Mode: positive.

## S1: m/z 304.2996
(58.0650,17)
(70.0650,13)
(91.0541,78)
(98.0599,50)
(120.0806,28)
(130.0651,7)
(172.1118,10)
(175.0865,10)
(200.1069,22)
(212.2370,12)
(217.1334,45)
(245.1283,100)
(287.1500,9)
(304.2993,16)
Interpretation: Ion formula probably C21H38N+. Much of the strong signal is not assigned to this ion. The spectrum may be mixed. It comes off at 4.6 min. Collision energy 50.

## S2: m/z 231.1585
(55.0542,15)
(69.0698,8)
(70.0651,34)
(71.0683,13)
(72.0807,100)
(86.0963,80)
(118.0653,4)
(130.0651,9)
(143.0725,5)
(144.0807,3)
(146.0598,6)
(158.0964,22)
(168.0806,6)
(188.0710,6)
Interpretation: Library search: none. No confident formula. Small ions: 158.0964 C11H12N+, 130.0651 C9H8N+, 86.0963 C5H12N+, 72.0807 C4H10N+, 70.0651 C4H8N+, 69.0698 C5H9+, 55.0542 C4H7+. Often a marker: 86.0963 (leucine or isoleucine immonium), 70.0651 (proline immonium); isomers are possible. The spectrum may be mixed. It comes off at 4.6 min. Collision energy 50.

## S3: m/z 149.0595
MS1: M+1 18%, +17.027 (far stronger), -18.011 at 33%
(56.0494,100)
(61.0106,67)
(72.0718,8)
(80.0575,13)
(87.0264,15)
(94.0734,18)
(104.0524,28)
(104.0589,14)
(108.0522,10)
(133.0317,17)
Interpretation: Ion formula C9H9O2+; adduct and structure open. This ion alone may not settle the call. Much of the strong signal is not assigned to this ion. It comes off at 4.6 min. Collision energy 50.

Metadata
Acquired on: Thermo Orbitrap Exploris 240
Sample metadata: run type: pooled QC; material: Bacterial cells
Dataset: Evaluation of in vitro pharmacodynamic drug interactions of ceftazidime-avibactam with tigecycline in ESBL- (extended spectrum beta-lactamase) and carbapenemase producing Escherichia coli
